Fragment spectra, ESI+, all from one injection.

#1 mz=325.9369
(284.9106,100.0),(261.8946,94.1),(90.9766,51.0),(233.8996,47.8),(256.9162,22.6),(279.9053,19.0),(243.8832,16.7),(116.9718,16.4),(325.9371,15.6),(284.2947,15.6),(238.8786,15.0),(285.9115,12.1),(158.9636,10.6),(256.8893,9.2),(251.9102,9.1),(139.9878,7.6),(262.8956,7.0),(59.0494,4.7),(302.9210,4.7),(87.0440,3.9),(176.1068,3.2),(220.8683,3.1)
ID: Likely inorganic or metal-containing ion. (p = 0.80). Eluted at 11.7 min.

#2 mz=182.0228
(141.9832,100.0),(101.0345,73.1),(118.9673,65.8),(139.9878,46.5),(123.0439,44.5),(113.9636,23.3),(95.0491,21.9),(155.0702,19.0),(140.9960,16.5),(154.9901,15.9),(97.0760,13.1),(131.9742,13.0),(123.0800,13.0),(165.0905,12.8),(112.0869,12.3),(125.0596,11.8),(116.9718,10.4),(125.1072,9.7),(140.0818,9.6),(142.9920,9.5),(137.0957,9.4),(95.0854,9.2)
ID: Small ions: 101.0345 C3H5N2O2+. No confident formula. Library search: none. Eluted at 11.7 min.

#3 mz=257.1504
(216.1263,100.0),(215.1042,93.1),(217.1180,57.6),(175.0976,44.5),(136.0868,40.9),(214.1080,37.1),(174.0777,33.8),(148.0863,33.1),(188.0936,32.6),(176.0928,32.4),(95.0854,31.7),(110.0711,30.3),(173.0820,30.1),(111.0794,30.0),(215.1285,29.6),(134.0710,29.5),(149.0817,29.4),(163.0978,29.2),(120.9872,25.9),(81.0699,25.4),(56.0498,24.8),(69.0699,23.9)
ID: Tentative composition C13H17N6+. Another ion of the same compound would help confirm this. (p = 0.89). Eluted at 11.7 min.
Annotated peaks: 56.0498 = C3H6N+; 69.0699 = C5H9+; 81.0699 = C6H9+; 95.0854 = C7H11+; 110.0711 = C5H8N3+; 134.0710 = C7H8N3+; 136.0868 = C7H10N3+; 148.0863 = C8H10N3+; 149.0817 = C7H9N4+; 163.0978 = C8H11N4+ (C5H6N2 lost); 173.0820 = C9H9N4+ (C4H8N2 lost); 174.0777 = C8H8N5+ (C5H9N lost); 175.0976 = C9H11N4+ (C4H6N2 lost); 176.0928 = C8H10N5+ (C5H7N lost); 188.0936 = C9H10N5+ (C4H7N lost); 214.1080 = C11H12N5+ (C2H5N lost); 215.1042 = C10H11N6+ (C3H6 lost); 215.1285 = C12H15N4+ (CH2N2 lost)

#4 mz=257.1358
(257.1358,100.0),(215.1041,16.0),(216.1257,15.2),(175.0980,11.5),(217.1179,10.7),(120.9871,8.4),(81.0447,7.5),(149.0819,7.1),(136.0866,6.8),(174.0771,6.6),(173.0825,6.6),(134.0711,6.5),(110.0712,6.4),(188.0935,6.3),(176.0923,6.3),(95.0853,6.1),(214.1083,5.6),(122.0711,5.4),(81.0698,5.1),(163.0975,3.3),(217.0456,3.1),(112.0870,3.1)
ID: Small ions: 163.0975 C8H11N4+, 149.0819 C7H9N4+, 136.0866 C7H10N3+, 134.0711 C7H8N3+, 122.0711 C6H8N3+, 112.0870 C5H10N3+, 110.0712 C5H8N3+, 95.0853 C7H11+, 81.0698 C6H9+, 81.0447 C4H5N2+. Often a marker: 110.0712 (histidine immonium); isomers are possible. No confident formula. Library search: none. Eluted at 11.7 min.

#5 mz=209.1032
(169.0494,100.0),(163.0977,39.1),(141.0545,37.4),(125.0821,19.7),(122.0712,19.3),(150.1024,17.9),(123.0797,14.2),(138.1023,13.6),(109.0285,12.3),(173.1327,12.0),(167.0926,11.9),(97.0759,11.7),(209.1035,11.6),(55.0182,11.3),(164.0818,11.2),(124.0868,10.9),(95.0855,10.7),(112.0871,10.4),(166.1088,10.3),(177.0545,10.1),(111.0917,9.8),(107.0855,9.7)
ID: Tentative composition C9H13N4O2+. A better scan would help confirm this. (p = 0.76). Eluted at 11.7 min.
Annotated peaks: 55.0182 = C3H3O+; 95.0855 = C7H11+; 97.0759 = C5H9N2+; 109.0285 = C6H5O2+; 111.0917 = C6H11N2+ (C3H2N2O2 lost); 112.0871 = C5H10N3+ (C4H3NO2 lost); 122.0712 = C6H8N3+ (C3H5NO2 lost); 124.0868 = C6H10N3+ (C3H3NO2 lost); 125.0821 = C5H9N4+ (C4H4O2 lost); 138.1023 = C7H12N3+ (C2HNO2 lost); 150.1024 = C8H12N3+ (CHNO2 lost); 163.0977 = C8H11N4+ (CH2O2 lost); 164.0818 = C8H10N3O+ (CH3NO lost); 167.0926 = C7H11N4O+ (C2H2O lost); 209.1035 = C9H13N4O2+ (precursor)

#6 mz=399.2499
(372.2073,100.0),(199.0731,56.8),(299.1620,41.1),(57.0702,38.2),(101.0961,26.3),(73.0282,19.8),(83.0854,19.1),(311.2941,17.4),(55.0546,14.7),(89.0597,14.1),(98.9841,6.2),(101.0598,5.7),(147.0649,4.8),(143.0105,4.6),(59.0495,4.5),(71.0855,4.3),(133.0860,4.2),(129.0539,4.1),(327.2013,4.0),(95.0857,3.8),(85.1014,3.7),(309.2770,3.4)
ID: C18H39O7P, seen as [M+H]+; assigned to Tri(butoxyethyl)phosphate, CCCCOCCOP(=O)(OCCOCCCC)OCCOCCCC. (p = 0.94). Eluted at 11.8 min.
Chance of each structure for C18H39O7P [M+H]+: Tri(butoxyethyl)phosphate, CCCCOCCOP(=O)(OCCOCCCC)OCCOCCCC: 0.94; something else: 0.06
Annotated peaks: 55.0546 = C4H7+; 57.0702 = C4H9+ (*CCCC); 59.0495 = C3H7O+; 71.0855 = C5H11+; 73.0282 = C3H5O2+; 83.0854 = C6H11+; 89.0597 = C4H9O2+; 98.9841 = H4O4P+; 101.0598 = C5H9O2+; 101.0961 = C6H13O+ (*CCOCCCC); 129.0539 = C6H9O3+; 133.0860 = C6H13O3+; 143.0105 = C2H8O5P+; 147.0649 = C6H11O4+; 199.0731 = C6H16O5P+; 299.1620 = C12H28O6P+ (*OP(=O)(OCCOCCCC)OCCOCCCC)

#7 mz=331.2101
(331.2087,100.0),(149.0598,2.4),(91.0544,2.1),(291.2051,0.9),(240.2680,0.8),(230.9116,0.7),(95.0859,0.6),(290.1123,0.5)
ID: Small ions: 95.0859 C7H11+, 91.0544 C7H7+. Often a marker: 91.0544 (benzyl or tropylium); isomers are possible. No confident formula. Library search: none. Eluted at 11.8 min.

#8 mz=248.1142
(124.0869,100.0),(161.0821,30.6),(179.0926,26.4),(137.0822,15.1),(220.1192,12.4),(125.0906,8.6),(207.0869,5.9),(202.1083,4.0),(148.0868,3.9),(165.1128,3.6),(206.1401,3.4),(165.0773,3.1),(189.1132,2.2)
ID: Tentative composition C11H14N5O2+. (p = 0.61). Eluted at 11.8 min.
Annotated peaks: 124.0869 = C6H10N3+; 137.0822 = C6H9N4+; 161.0821 = C8H9N4+ (C3H5NO2 lost); 179.0926 = C8H11N4O+ (C3H3NO lost); 202.1083 = C10H12N5+ (CH2O2 lost); 207.0869 = C9H11N4O2+ (C2H3N lost); 220.1192 = C10H14N5O+ (CO lost)

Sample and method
Source given for the study: built environment
MS platform: Q Exactive
Study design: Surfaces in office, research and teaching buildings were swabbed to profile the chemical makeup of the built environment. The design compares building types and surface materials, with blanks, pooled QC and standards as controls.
Sample: surface location: couch_Rarmrest; extract: 50% ethanol; setting: research building; method: C18 positive ESI Q Exactive Plus; material: leather surface swab
Project: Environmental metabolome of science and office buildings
Tags: built environment
